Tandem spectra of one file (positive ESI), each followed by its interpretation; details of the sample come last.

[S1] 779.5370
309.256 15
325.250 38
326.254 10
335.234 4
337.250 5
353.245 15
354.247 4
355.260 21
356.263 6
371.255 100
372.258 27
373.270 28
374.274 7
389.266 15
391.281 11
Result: Ion formula probably C48H73O8+. The selected precursor is its M+2 isotope peak. RT = 5.7 min

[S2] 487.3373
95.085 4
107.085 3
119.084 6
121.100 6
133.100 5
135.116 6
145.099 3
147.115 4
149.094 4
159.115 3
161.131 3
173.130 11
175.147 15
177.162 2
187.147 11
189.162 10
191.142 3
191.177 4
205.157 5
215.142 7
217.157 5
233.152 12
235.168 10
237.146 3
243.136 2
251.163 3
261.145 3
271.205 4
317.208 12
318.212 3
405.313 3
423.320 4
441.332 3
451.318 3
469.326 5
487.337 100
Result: C30H47O5+; most likely C30H46O5 as [M+H]+. No structure assigned. Class: Prenol lipids. This scan alone may not settle the call. RT = 5.9 min.
Peak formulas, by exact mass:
  95.085 C7H11+
  107.085 C8H11+
  119.084 C9H11+
  121.100 C9H13+
  133.100 C10H13+
  135.116 C10H15+
  145.099 C11H13+
  147.115 C11H15+
  149.094 C10H13O+
  159.115 C12H15+
  161.131 C12H17+
  173.130 C13H17+
  175.147 C13H19+
  177.162 C13H21+
  187.147 C14H19+
  189.162 C14H21+
  191.142 C13H19O+
  191.177 C14H23+
  205.157 C14H21O+
  215.142 C15H19O+
  217.157 C15H21O+
  233.152 C15H21O2+
  235.168 C15H23O2+
  237.146 C14H21O3+
  243.136 C16H19O2+
  251.163 C15H23O3+
  261.145 C16H21O3+
  271.205 C19H27O+
  317.208 C20H29O3+
  405.313 C29H41O+ (loss of CH6O4)
  423.320 C29H43O2+ (loss of CH2O2 + H2O)
  441.332 C29H45O3+ (loss of CH2O2)
  451.318 C30H43O3+ (loss of 2 H2O)
  469.326 C30H45O4+ (loss of H2O)
  487.337 C30H47O5+ precursor

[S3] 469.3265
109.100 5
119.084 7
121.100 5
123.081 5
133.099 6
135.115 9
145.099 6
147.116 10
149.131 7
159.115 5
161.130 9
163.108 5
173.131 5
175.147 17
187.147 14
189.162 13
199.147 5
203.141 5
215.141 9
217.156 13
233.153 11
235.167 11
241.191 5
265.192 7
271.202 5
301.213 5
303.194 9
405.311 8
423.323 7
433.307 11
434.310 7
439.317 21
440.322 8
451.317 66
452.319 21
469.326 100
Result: [M+H]+ of C30H44O4; a weak lead is 3-oxoglycyrrhetinic acid, CC1(C(=O)O)CCC2(C)CCC3(C)C(=CC(=O)C4C5(C)CCC(=O)C(C)(C)C5CCC43C)C2C1 or something close to it. RT = 5.9 min.
Peak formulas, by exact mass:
  109.100 C8H13+
  119.084 C9H11+
  121.100 C9H13+
  133.099 C10H13+
  135.115 C10H15+
  145.099 C11H13+
  147.116 C11H15+
  149.131 C11H17+
  159.115 C12H15+
  161.130 C12H17+
  173.131 C13H17+
  175.147 C13H19+
  187.147 C14H19+
  189.162 C14H21+
  199.147 C15H19+
  203.141 C14H19O+
  215.141 C15H19O+
  217.156 C15H21O+
  233.153 C15H21O2+
  235.167 C15H23O2+
  241.191 C18H25+
  265.192 C20H25+
  271.202 C19H27O+
  301.213 C20H29O2+
  303.194 C19H27O3+
  405.311 C29H41O+ (loss of CH2O2 + H2O)
  423.323 C29H43O2+ (loss of CH2O2)
  433.307 C30H41O2+ (loss of 2 H2O)
  439.317 C29H43O3+ (loss of CH2O)
  451.317 C30H43O3+ (loss of H2O)
  469.326 C30H45O4+ precursor
Chance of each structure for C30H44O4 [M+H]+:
  3-oxoglycyrrhetinic acid, CC1(C(=O)O)CCC2(C)CCC3(C)C(=CC(=O)C4C5(C)CCC(=O)C(C)(C)C5CCC43C)C2C1, p=0.15
  something else, p=0.85

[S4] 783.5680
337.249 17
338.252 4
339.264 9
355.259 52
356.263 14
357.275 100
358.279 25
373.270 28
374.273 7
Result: [M+H]+ of C48H78O8; a weak lead is CC(CCC(=O)O)C1CCC2C3C(O)CC4CC(OC(=O)CCC(C)C5CCC6C7C(O)CC8CC(O)CCC8(C)C7CC(O)C56C)CCC4(C)C3CCC12C or something close to it. This scan alone may not settle the call. RT = 6.0 min.
Peak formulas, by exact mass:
  337.249 C24H33O+
  339.264 C24H35O+
  355.259 C24H35O2+
  357.275 C24H37O2+
  373.270 C24H37O3+
Chance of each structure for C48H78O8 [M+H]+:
  CC(CCC(=O)O)C1CCC2C3C(O)CC4CC(OC(=O)CCC(C)C5CCC6C7C(O)CC8CC(O)CCC8(C)C7CC(O)C56C)CCC4(C)C3CCC12C, p=0.27
  CC(CCC(=O)OC1CCC2(C)C(C1)CC(O)C1C2CC(O)C2(C)C(C(C)CCC(=O)O)CCC12)C1CCC2C3CCC4CC(O)CCC4(C)C3CC(O)C12C, p=0.07
  CC(CCC(=O)OC1CCC2(C)C(C1)CC(O)C1C2CC(O)C2(C)C(C(C)CCC(=O)O)CCC12)C1CCC2C3C(O)CC4CC(O)CCC4(C)C3CCC12C, p=0.05
  something else, p=0.61

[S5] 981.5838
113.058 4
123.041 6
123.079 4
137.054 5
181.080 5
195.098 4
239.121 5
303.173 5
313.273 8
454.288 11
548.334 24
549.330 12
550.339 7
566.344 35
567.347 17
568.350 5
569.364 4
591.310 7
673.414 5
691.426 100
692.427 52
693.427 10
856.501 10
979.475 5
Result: Ion formula probably C46H92N2NaO14P2+. Another ion of the same compound would help confirm this. RT = 6.3 min.
Peak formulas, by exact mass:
  137.054 C3H9N2O4+
  181.080 C5H13N2O5+

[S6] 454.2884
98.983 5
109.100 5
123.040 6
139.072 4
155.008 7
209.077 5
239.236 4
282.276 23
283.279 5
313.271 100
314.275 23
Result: Tentatively the lipid LPE 16:0 (C21H44NO7P, [M+H]+). This scan alone may not settle the call. RT = 6.3 min.
Peak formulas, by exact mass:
  98.983 H4O4P+
  109.100 C8H13+
  155.008 C3H8O5P+
  209.077 C11H13O4+
  239.236 C16H31O+
  282.276 C18H36NO+
  313.271 C19H37O3+

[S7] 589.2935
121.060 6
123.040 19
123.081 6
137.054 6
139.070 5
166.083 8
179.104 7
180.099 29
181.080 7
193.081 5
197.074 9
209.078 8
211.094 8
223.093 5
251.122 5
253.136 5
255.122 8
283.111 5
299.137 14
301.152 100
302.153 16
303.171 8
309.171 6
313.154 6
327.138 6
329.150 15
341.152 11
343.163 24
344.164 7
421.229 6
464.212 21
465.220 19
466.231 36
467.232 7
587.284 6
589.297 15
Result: C33H41N4O6+; most likely C33H40N4O6 as [M+H]+. No structure assigned. Class: Tetrapyrroles and derivatives. This scan alone may not settle the call. RT = 6.4 min.
Peak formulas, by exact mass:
  121.060 C3H9N2O3+
  123.040 C2H7N2O4+
  137.054 C3H9N2O4+
  139.070 C3H11N2O4+
  180.099 C10H14NO2+
  181.080 C5H13N2O5+
  193.081 C6H13N2O5+
  197.074 C5H13N2O6+
  209.078 C11H13O4+
  251.122 C9H19N2O6+
  253.136 C9H21N2O6+
  283.111 C21H15O+
  299.137 C17H19N2O3+
  327.138 C23H19O2+
  341.152 C24H21O2+
  464.212 C26H30N3O5+
  465.220 C28H33O6+
  589.297 C33H41N4O6+ precursor
Chance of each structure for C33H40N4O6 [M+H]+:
  C=CC1=C(C)C(Cc2[nH]c(Cc3[nH]c(CC4NC(=O)C(C)=C4C=C)c(C)c3CCC(=O)O)c(CCC(=O)O)c2C)NC1=O, p=0.18
  something else, p=0.82

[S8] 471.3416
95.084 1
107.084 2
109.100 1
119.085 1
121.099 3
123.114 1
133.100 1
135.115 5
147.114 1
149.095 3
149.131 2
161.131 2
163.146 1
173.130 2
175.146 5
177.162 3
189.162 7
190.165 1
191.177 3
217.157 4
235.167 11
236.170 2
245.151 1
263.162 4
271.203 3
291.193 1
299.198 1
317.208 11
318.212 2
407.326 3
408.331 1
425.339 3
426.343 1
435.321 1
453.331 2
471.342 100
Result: Likely enoxolone, CC1(C(=O)O)CCC2(C)CCC3(C)C(=CC(=O)C4C5(C)CCC(O)C(C)(C)C5CCC43C)C2C1 (C30H46O4, [M+H]+). RT = 6.7 min.
Peak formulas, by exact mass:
  95.084 C7H11+
  107.084 C8H11+
  109.100 C8H13+
  119.085 C9H11+
  121.099 C9H13+
  123.114 C9H15+
  133.100 C10H13+
  135.115 C10H15+
  147.114 C11H15+
  149.095 C10H13O+
  149.131 C11H17+
  161.131 C12H17+
  163.146 C12H19+
  173.130 C13H17+
  175.146 C13H19+
  177.162 C13H21+
  189.162 C14H21+
  191.177 C14H23+
  217.157 C15H21O+
  235.167 C15H23O2+
  245.151 C16H21O2+
  263.162 C16H23O3+
  271.203 C19H27O+
  291.193 C18H27O3+
  299.198 C20H27O2+
  317.208 C20H29O3+
  407.326 C29H43O+ (loss of CH2O2 + H2O)
  425.339 C29H45O2+ (loss of CH2O2)
  435.321 C30H43O2+ (loss of 2 H2O)
  453.331 C30H45O3+ (loss of H2O)
  471.342 C30H47O4+ precursor
Chance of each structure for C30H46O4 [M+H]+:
  enoxolone, CC1(C(=O)O)CCC2(C)CCC3(C)C(=CC(=O)C4C5(C)CCC(O)C(C)(C)C5CCC43C)C2C1, p=0.86
  something else, p=0.14

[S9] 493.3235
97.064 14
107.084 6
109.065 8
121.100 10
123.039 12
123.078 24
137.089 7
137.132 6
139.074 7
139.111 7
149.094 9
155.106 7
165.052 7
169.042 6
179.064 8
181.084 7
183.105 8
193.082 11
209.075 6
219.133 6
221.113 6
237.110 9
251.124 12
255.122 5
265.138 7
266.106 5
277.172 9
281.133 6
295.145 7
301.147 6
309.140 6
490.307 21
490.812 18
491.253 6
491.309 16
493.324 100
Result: Likely enoxolone, CC1(C(=O)O)CCC2(C)CCC3(C)C(=CC(=O)C4C5(C)CCC(O)C(C)(C)C5CCC43C)C2C1 (C30H46O4, [M+Na]+). Another ion of the same compound would help confirm this. RT = 6.7 min.
Peak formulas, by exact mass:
  97.064 C6H9O+
  107.084 C8H11+
  109.065 C7H9O+
  121.100 C9H13+
  123.039 C5H8NaO2+
  137.132 C10H17+
  139.074 C8H11O2+
  139.111 C9H15O+
  155.106 C9H15O2+
  179.064 C8H12NaO3+
  209.075 C9H14NaO4+
  219.133 C12H20NaO2+
  277.172 C15H26NaO3+
  493.324 C30H46NaO4+ precursor

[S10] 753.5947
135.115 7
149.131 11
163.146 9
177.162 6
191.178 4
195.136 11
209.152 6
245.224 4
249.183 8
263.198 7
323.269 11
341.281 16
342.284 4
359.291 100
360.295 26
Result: Ion formula C48H81O6+; adduct and structure open. This scan alone may not settle the call. RT = 6.8 min.
Peak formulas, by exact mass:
  135.115 C10H15+
  149.131 C11H17+
  163.146 C12H19+
  177.162 C13H21+
  191.178 C14H23+
  195.136 C12H19O2+
  209.152 C13H21O2+
  245.224 C18H29+
  249.183 C16H25O2+
  263.198 C17H27O2+
  323.269 C24H35+
  341.281 C24H37O+
  359.291 C24H39O2+

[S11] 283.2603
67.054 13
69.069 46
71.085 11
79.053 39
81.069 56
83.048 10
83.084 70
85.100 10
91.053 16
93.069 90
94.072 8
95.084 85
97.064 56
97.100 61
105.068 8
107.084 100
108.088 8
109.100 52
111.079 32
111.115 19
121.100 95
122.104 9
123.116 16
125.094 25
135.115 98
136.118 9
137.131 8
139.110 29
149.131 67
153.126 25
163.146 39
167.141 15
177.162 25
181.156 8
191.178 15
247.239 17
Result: C18H35O2+; most likely C18H34O2 as [M+H]+. No structure assigned. Class: Fatty Acyls. RT = 7.0 min.
Peak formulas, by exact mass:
  67.054 C5H7+
  69.069 C5H9+
  71.085 C5H11+
  79.053 C6H7+
  81.069 C6H9+
  83.048 C5H7O+
  83.084 C6H11+
  85.100 C6H13+
  91.053 C7H7+
  93.069 C7H9+
  95.084 C7H11+
  97.064 C6H9O+
  97.100 C7H13+
  105.068 C8H9+
  107.084 C8H11+
  109.100 C8H13+
  111.079 C7H11O+
  111.115 C8H15+
  121.100 C9H13+
  123.116 C9H15+
  125.094 C8H13O+
  135.115 C10H15+
  137.131 C10H17+
  139.110 C9H15O+
  149.131 C11H17+
  153.126 C10H17O+
  167.141 C11H19O+
  181.156 C12H21O+
  247.239 C18H31+ (loss of 2 H2O)

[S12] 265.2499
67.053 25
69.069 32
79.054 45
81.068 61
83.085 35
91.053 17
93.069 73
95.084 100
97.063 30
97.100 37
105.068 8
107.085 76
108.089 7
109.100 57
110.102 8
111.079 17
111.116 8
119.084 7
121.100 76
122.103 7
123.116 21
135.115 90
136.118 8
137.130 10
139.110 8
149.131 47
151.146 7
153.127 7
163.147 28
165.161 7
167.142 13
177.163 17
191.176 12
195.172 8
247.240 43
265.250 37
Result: Ion formula probably C16H34NaO+. Another ion of the same compound would help confirm this. RT = 7.0 min

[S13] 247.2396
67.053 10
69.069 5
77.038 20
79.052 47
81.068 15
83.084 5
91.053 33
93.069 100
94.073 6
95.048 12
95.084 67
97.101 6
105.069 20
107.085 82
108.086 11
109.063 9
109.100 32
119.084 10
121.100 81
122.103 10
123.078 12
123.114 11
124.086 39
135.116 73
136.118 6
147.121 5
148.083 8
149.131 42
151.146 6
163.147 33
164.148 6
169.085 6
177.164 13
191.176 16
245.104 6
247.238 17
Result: Ion formula probably C16H32Na+. RT = 7.0 min

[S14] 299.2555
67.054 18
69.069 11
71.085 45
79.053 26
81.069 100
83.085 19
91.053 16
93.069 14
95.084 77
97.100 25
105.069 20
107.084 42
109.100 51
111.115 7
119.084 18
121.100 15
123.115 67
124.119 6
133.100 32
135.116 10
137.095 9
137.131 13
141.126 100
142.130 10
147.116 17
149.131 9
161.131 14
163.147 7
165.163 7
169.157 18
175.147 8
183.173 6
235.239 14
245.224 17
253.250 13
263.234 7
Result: Tentatively 10-Oxooctadecanoic acid, CCCCCCCCC(=O)CCCCCCCCC(=O)O (C18H34O3, [M+H]+). Class: Fatty Acyls. RT = 7.2 min.
Peak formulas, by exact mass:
  67.054 C5H7+
  69.069 C5H9+
  71.085 C5H11+
  79.053 C6H7+
  81.069 C6H9+
  83.085 C6H11+
  91.053 C7H7+
  93.069 C7H9+
  95.084 C7H11+
  97.100 C7H13+
  105.069 C8H9+
  107.084 C8H11+
  109.100 C8H13+
  111.115 C8H15+
  119.084 C9H11+
  121.100 C9H13+
  123.115 C9H15+
  133.100 C10H13+
  135.116 C10H15+
  137.095 C9H13O+
  137.131 C10H17+
  141.126 C9H17O+
  147.116 C11H15+
  149.131 C11H17+
  161.131 C12H17+
  163.147 C12H19+
  165.163 C12H21+
  169.157 C11H21O+
  183.173 C12H23O+
  235.239 C17H31+ (loss of CH2O2 + H2O)
  245.224 C18H29+ (loss of 3 H2O)
  253.250 C17H33O+ (loss of CH2O2)
  263.234 C18H31O+ (loss of 2 H2O)
Chance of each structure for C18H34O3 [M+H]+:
  10-Oxooctadecanoic acid, CCCCCCCCC(=O)CCCCCCCCC(=O)O, p=0.65
  something else, p=0.35

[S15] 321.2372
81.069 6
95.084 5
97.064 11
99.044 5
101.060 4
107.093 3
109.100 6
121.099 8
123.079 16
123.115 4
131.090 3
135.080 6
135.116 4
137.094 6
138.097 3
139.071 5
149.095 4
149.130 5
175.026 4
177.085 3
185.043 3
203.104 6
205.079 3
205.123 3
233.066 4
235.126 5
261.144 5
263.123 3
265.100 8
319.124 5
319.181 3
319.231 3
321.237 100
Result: Tentatively 10-Oxooctadecanoic acid, CCCCCCCCC(=O)CCCCCCCCC(=O)O (C18H34O3, [M+Na]+). Class: Fatty Acyls. Another ion of the same compound would help confirm this. RT = 7.2 min.
Peak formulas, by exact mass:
  81.069 C6H9+
  95.084 C7H11+
  97.064 C6H9O+
  99.044 C5H7O2+
  101.060 C5H9O2+
  123.115 C9H15+
  135.080 C9H11O+
  135.116 C10H15+
  139.071 C6H12NaO2+
  149.095 C10H13O+
  177.085 C9H14NaO2+
  235.126 C12H20NaO3+ (loss of C6H14)
  321.237 C18H34NaO3+ precursor

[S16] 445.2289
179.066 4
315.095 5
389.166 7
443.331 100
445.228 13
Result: Ion formula probably C20H39NaO7P+. Some main peaks are unassigned, so the spectrum may be mixed. RT = 7.3 min

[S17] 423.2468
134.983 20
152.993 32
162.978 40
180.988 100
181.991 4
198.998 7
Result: [M+H]+ of C20H39O7P; a weak lead is dibutyl 2-dibutoxyphosphorylbutanedioate, CCCCOC(=O)CC(C(=O)OCCCC)P(=O)(OCCCC)OCCCC or something close to it. RT = 7.3 min.
Peak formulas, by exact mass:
  134.983 C3H4O4P+
  152.993 C3H6O5P+
  162.978 C4H4O5P+
  180.988 C4H6O6P+
  198.998 C4H8O7P+
Chance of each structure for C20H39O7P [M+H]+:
  dibutyl 2-dibutoxyphosphorylbutanedioate, CCCCOC(=O)CC(C(=O)OCCCC)P(=O)(OCCCC)OCCCC, p=0.37
  something else, p=0.63

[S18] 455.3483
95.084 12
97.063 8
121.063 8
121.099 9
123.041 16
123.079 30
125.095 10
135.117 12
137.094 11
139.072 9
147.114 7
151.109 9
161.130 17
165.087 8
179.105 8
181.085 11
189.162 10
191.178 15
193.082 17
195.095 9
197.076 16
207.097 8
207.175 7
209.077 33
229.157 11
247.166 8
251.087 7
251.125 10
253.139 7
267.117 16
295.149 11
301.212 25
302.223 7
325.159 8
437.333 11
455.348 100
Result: Ion formula C30H47O3+; adduct and structure open. Class: Prenol lipids. This scan alone may not settle the call. RT = 7.4 min.
Peak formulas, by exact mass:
  95.084 C7H11+
  97.063 C6H9O+
  121.063 C8H9O+
  121.099 C9H13+
  125.095 C8H13O+
  135.117 C10H15+
  137.094 C9H13O+
  139.072 C8H11O2+
  147.114 C11H15+
  161.130 C12H17+
  179.105 C11H15O2+
  181.085 C10H13O3+
  189.162 C14H21+
  191.178 C14H23+
  207.175 C14H23O+
  229.157 C16H21O+
  247.166 C16H23O2+
  301.212 C20H29O2+
  437.333 C30H45O2+ (loss of H2O)
  455.348 C30H47O3+ precursor

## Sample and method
Organism: Homo sapiens
Instrument: maXis
Preparation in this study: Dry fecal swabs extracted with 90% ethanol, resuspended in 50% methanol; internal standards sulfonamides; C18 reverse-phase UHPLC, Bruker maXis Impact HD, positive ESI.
Sample: method: C18 RP-UHPLC, positive ESI, Bruker maXis Impact HD; material: feces (swab extract); extract: 90% ethanol, resuspended in 50% methanol
Dataset: feeding study
Repository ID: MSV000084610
